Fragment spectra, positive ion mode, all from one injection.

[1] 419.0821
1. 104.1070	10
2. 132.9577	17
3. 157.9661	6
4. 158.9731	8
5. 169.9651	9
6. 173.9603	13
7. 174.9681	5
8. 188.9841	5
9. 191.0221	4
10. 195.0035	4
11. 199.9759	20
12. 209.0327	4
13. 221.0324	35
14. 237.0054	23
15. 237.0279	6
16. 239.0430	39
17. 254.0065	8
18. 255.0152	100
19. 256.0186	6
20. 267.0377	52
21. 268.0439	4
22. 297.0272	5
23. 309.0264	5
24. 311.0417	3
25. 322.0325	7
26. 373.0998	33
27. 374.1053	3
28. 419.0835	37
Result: Small ions: 104.1070 C5H14NO+. Ranked ion formulas (unconfirmed): C18H19N4O4S2+ 0.11; C12H20N4NaO9S+ 0.10. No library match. Elutes at 1.5 min.

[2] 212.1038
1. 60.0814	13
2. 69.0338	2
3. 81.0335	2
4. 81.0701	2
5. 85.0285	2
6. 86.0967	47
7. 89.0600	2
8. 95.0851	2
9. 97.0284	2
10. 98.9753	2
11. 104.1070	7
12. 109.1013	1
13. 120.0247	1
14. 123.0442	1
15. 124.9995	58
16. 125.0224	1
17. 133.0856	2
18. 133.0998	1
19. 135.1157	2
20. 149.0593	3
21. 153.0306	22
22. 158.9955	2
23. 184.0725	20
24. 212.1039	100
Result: Likely 2-[ethoxy(hydroxy)phosphoryl]oxyethyl-trimethylazanium, CCOP(=O)(O)OCC[N+](C)(C)C (C7H19NO4P, [M]+). Confidence 0.77. Elutes at 1.5 min.
Fragment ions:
- m/z 60.0814 C3H10N+ protonated trimethylamine
- m/z 86.0967 C5H12N+
- m/z 104.1070 C5H14NO+ choline
- m/z 124.9995 C2H6O4P+
- m/z 153.0306 C4H10O4P+ (piece *CCOP(=O)(O)OCC)
- m/z 184.0725 C5H15NO4P+ phosphocholine head group
- m/z 212.1039 C7H19NO4P+ precursor
Candidates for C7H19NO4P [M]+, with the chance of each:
- 2-[ethoxy(hydroxy)phosphoryl]oxyethyl-trimethylazanium, CCOP(=O)(O)OCC[N+](C)(C)C 0.77
- not listed 0.23

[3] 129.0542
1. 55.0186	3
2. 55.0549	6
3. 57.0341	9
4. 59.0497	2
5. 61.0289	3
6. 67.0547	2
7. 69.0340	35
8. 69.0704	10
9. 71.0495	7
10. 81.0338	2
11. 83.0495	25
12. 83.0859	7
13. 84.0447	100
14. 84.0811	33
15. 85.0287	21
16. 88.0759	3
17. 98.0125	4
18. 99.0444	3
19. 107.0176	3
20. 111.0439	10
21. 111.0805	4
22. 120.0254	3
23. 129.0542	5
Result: Precursor loses H2O to 111.0439, CH2O2 to 83.0495, C2H4O2 to 69.0340. Small ions: 111.0439 C6H7O2+, 85.0287 C4H5O2+, 84.0447 C4H6NO+, 83.0495 C5H7O+, 71.0495 C4H7O+, 69.0704 C5H9+, 69.0340 C4H5O+, 57.0341 C3H5O+, 55.0549 C4H7+. Often a marker: 84.0447 (glutamate or glutamine fragment); isomers are possible. No formula scored well. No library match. Elutes at 1.5 min.

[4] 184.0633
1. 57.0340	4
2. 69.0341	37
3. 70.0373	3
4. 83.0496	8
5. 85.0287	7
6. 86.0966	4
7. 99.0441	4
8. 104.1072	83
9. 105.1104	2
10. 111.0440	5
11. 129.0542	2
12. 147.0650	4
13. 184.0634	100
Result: Ion formula probably C5H14NO4S+. Class: Organic sulfuric acids and derivatives. Confidence 0.83. Elutes at 1.6 min.
Fragment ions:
- m/z 57.0340 C3H5O+
- m/z 69.0341 C4H5O+
- m/z 83.0496 C5H7O+
- m/z 85.0287 C4H5O2+
- m/z 86.0966 C5H12N+
- m/z 99.0441 C5H7O2+
- m/z 104.1072 C5H14NO+
- m/z 184.0634 C5H14NO4S+ precursor

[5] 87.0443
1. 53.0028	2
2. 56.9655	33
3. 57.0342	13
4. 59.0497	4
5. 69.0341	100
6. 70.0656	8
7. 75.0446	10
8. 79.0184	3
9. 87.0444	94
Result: Ion C4H7O2+, likely [M+H]+ of C4H6O2; structure open. Confidence 0.75. Elutes at 1.6 min.
Fragment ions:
- m/z 57.0342 C3H5O+
- m/z 59.0497 C3H7O+
- m/z 69.0341 C4H5O+
- m/z 87.0444 C4H7O2+ precursor

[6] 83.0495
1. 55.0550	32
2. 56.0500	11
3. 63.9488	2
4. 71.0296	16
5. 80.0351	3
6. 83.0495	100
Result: Precursor loses CO to 55.0550. No formula scored well. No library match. Elutes at 1.6 min.

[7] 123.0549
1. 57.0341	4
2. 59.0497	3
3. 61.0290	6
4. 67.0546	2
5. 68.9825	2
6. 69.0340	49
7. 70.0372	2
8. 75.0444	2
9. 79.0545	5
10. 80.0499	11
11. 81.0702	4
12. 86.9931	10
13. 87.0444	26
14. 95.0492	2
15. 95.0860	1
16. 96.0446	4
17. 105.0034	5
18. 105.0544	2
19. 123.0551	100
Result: Likely Nicotinamide, NC(=O)c1cccnc1 (C6H6N2O, [M+H]+). Class: Pyridines and derivatives. Confidence 0.71. Elutes at 1.6 min.
Fragment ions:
- m/z 57.0341 C3H5O+
- m/z 67.0546 C5H7+
- m/z 69.0340 C4H5O+
- m/z 80.0499 C5H6N+
- m/z 96.0446 C5H6NO+
- m/z 123.0551 C6H7N2O+ precursor
Candidates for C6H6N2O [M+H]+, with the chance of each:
- Nicotinamide, NC(=O)c1cccnc1 0.71
- Isonicotinamide, NC(=O)c1ccncc1 0.17
- not listed 0.12

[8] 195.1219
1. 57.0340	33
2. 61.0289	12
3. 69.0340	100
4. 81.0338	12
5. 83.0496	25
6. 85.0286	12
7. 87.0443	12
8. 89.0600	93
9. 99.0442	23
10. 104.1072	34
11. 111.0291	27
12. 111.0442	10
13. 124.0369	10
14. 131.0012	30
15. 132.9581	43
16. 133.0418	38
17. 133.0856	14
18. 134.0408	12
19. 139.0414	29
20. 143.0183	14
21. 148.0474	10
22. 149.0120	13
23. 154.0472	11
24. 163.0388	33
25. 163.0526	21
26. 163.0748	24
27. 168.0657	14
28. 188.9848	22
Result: Ion formula probably C8H19O5+. Confidence 0.87. Elutes at 1.6 min.
Fragment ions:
- m/z 57.0340 C3H5O+
- m/z 61.0289 C2H5O2+
- m/z 69.0340 C4H5O+
- m/z 81.0338 C5H5O+
- m/z 83.0496 C5H7O+
- m/z 85.0286 C4H5O2+
- m/z 87.0443 C4H7O2+
- m/z 89.0600 C4H9O2+
- m/z 99.0442 C5H7O2+
- m/z 111.0291 C2H7O5+
- m/z 111.0442 C6H7O2+
- m/z 133.0856 C6H13O3+

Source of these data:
Listed for the study as a whole: Bacteria, Fungi
MS platform: Q Exactive Plus
Preparation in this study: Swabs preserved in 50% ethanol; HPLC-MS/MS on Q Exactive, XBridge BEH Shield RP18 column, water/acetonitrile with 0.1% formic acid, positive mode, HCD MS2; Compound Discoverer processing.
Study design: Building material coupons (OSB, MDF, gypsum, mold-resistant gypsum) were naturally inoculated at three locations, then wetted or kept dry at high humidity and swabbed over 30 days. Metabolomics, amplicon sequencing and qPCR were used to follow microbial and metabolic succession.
Material: building material coupon swab
Setting: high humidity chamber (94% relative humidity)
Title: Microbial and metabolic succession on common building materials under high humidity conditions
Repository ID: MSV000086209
